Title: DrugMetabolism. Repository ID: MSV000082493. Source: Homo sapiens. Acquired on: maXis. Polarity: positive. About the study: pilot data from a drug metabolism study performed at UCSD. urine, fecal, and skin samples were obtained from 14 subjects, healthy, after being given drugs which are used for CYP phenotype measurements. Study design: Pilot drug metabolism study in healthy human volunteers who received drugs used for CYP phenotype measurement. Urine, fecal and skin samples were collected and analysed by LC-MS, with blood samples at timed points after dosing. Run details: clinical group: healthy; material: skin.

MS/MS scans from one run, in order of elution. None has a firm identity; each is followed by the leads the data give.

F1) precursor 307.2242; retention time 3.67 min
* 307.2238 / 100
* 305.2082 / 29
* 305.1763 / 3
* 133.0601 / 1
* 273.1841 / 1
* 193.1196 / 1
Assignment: Ion formula probably C17H32NaO3+. Another ion of the same compound would help confirm this.

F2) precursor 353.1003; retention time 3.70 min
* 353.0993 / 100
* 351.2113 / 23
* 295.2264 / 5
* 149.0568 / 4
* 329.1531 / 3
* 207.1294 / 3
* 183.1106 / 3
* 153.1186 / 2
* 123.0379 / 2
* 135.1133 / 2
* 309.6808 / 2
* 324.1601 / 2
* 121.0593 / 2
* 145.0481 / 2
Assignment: Ion formula probably C18H18NaO6+. Another ion of the same compound would help confirm this.

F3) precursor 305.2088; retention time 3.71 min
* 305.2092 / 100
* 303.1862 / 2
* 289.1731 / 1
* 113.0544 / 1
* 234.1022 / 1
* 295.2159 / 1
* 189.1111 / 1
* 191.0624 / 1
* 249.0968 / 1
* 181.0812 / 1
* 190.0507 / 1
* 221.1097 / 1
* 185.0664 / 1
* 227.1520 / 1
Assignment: Ion formula C17H30NaO3+; adduct and structure open. Another ion of the same compound would help confirm this.

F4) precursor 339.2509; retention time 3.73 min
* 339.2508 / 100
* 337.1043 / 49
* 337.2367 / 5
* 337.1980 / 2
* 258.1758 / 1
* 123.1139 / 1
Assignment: Ion formula probably C18H36NaO4+.

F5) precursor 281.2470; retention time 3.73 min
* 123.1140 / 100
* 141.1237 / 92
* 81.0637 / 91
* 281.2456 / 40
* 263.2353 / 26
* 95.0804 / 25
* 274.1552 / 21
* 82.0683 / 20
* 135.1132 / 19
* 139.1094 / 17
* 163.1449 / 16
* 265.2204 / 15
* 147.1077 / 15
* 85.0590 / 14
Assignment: Ion formula probably C18H33O2+. A better scan would help confirm this. Some main peaks are unassigned, so the spectrum may be mixed.

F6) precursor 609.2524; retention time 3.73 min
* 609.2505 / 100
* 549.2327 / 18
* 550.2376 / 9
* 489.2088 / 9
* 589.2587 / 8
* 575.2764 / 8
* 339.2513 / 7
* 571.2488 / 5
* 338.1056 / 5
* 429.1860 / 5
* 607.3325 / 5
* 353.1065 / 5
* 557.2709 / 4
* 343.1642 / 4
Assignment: Ion formula probably C28H42NaO13+. A better scan would help confirm this.
Fragment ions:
609.2505 C28H42NaO13+ precursor
429.1860 C22H30NaO7+

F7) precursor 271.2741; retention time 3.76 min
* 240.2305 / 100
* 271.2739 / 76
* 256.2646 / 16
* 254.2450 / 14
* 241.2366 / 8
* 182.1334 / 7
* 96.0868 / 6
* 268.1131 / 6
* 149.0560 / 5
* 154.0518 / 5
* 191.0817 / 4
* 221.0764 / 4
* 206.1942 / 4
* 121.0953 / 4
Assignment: Tentatively putrescine-C12:0, CCCCCCCCCCCC(=O)NCCCCN or a related isomer (C16H34N2O, [M+H]+). A better scan would help confirm this.
Fragment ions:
271.2739 C16H35N2O+ precursor
254.2450 C16H32NO+ (NH3 lost)
240.2305 C15H30NO+ (CH5N lost)

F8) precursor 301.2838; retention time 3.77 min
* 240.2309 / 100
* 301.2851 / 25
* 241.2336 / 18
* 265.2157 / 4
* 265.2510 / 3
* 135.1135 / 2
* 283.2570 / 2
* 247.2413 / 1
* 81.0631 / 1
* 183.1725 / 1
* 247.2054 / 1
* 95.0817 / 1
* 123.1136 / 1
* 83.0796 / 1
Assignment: Ion C17H37N2O2+, likely [M+H]+ of C17H36N2O2; structure open. A better scan would help confirm this.
Ranked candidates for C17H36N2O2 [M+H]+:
lauramidopropyl dimethylamine oxide, CCCCCCCCCCCC(=O)NCCC[N+](C)(C)[O-], p=0.45
other, p=0.55
Fragment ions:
301.2851 C17H37N2O2+ precursor
240.2309 C15H30NO+ (C2H7NO lost)

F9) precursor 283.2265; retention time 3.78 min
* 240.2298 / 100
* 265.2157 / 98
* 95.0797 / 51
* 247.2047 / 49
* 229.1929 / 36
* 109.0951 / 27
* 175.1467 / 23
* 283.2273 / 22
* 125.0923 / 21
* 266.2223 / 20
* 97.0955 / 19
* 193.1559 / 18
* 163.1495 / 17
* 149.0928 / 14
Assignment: Ion formula probably C17H31O3+. Some main peaks are unassigned, so the spectrum may be mixed.

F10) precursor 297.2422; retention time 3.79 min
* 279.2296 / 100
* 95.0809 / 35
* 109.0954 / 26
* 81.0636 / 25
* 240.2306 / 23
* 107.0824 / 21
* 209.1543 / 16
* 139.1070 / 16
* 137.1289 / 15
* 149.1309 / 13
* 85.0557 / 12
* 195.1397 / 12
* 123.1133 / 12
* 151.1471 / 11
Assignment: Ion formula C18H33O3+; adduct and structure open.

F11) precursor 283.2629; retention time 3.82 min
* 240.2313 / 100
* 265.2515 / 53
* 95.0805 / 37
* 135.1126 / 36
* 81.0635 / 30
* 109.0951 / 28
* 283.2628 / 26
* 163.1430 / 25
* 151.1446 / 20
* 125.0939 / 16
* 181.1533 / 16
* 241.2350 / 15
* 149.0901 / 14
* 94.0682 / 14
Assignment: Ion formula probably C18H35O2+. Some main peaks are unassigned, so the spectrum may be mixed.

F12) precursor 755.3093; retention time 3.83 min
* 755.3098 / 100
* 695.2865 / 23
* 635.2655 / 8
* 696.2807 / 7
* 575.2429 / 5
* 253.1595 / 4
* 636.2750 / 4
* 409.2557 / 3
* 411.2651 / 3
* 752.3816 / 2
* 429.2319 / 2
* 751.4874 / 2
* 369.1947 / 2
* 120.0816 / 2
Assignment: Ion formula probably C34H52NaO17+.
Fragment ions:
755.3098 C34H52NaO17+ precursor
695.2865 C32H48NaO15+ (C2H4O2 lost)
575.2429 C28H40NaO11+
429.2319 C18H37O11+
253.1595 C18H21O+

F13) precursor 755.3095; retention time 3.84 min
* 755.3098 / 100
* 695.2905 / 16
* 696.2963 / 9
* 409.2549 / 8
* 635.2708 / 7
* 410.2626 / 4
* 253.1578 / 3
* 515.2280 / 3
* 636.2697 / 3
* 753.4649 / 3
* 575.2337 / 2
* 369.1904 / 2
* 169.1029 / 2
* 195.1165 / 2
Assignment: Ion formula probably C34H52NaO17+. A better scan would help confirm this.
Fragment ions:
755.3098 C34H52NaO17+ precursor
195.1165 C15H15+

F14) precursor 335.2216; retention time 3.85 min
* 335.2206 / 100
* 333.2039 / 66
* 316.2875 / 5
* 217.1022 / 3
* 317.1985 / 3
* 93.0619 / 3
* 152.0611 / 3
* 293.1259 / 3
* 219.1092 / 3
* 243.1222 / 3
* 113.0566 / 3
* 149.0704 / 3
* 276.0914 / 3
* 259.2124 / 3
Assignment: Ion formula probably C20H31O4+. A better scan would help confirm this.

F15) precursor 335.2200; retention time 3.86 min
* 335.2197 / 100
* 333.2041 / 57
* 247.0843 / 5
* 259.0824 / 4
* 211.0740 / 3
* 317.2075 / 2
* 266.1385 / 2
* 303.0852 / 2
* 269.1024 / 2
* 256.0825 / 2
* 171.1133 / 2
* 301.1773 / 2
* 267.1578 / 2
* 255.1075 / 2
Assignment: Ion formula probably C18H32NaO4+. A better scan would help confirm this.

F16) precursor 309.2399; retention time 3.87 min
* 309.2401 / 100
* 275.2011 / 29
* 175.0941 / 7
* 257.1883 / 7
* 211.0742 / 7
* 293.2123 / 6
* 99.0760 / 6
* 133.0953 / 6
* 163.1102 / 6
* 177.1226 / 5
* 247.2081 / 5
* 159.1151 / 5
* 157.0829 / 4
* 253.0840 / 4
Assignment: Ion formula probably C17H34NaO3+. Another ion of the same compound would help confirm this.

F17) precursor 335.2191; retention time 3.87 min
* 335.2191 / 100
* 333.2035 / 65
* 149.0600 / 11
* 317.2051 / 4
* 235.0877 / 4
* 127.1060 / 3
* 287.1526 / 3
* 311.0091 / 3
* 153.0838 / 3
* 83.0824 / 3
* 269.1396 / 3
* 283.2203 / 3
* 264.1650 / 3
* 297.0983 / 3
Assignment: Ion formula probably C18H32NaO4+. A better scan would help confirm this.

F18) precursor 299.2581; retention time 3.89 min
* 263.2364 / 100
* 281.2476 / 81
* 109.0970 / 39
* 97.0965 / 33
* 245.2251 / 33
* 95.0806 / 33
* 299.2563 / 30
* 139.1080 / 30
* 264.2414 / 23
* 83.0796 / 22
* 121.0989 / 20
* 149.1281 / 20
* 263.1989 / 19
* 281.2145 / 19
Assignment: Ion formula C18H35O3+; adduct and structure open. Some main peaks are unassigned, so the spectrum may be mixed.

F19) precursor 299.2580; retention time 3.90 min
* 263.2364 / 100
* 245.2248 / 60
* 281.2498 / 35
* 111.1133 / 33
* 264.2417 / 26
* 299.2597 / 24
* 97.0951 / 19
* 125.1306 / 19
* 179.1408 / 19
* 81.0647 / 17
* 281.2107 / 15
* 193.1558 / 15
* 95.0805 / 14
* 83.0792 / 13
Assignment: Ion formula probably C18H35O3+. A better scan would help confirm this. Some main peaks are unassigned, so the spectrum may be mixed.

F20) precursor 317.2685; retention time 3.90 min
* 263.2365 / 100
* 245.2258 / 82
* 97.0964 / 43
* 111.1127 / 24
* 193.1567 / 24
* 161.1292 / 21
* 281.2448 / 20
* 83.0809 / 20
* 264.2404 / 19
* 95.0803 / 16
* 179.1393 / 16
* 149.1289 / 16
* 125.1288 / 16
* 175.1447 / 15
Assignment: Ion formula probably C18H37O4+. Another ion of the same compound would help confirm this. Some main peaks are unassigned, so the spectrum may be mixed.

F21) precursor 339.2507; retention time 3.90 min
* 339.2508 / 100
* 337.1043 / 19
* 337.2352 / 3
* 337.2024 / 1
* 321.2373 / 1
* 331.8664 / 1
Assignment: Ion formula probably C18H36NaO4+.

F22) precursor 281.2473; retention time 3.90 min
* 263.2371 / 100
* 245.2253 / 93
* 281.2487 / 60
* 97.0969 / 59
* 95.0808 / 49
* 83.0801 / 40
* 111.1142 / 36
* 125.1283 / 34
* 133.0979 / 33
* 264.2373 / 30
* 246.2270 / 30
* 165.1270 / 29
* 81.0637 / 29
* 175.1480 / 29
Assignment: Ion formula C18H33O2+; adduct and structure open. Some main peaks are unassigned, so the spectrum may be mixed.

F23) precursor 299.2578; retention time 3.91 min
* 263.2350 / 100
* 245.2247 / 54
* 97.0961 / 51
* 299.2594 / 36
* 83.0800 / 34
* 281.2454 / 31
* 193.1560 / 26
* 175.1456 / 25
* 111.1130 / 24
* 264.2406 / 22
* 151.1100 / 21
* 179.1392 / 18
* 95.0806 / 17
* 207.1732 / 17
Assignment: Ion formula probably C18H35O3+. A better scan would help confirm this.

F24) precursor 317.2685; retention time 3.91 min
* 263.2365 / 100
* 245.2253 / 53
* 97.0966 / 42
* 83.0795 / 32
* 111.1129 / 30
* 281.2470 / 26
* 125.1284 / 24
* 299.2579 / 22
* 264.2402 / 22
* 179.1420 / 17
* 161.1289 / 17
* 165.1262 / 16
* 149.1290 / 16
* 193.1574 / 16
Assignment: Ion formula probably C18H37O4+. Another ion of the same compound would help confirm this. Some main peaks are unassigned, so the spectrum may be mixed.

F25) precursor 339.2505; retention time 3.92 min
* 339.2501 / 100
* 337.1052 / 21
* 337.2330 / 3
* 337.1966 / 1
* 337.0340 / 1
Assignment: Ion formula probably C18H36NaO4+.

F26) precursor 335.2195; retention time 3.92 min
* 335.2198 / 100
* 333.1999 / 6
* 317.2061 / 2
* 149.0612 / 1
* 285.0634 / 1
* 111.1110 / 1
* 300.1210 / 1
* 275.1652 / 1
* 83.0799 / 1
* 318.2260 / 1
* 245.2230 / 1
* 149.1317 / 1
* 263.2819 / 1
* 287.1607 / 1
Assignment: Ion formula probably C18H32NaO4+.

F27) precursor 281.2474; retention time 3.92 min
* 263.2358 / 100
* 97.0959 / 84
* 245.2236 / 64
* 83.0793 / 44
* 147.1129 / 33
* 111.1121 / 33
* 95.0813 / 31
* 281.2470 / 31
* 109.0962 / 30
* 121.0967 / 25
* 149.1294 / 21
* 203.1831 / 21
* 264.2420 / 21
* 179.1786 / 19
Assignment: Ion formula C18H33O2+; adduct and structure open. A better scan would help confirm this. Some main peaks are unassigned, so the spectrum may be mixed.

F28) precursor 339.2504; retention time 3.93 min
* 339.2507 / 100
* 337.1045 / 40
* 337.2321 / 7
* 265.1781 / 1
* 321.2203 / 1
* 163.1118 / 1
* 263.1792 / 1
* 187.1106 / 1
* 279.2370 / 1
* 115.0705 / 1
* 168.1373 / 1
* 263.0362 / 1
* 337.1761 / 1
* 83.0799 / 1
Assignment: Ion formula probably C18H36NaO4+.

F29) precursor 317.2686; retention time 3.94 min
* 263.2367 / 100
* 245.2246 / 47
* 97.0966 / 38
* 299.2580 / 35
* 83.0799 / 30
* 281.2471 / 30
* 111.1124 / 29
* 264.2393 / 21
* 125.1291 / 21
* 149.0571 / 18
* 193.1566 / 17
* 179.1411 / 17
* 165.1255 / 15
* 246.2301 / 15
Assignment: Ion formula probably C18H37O4+. Another ion of the same compound would help confirm this. Some main peaks are unassigned, so the spectrum may be mixed.
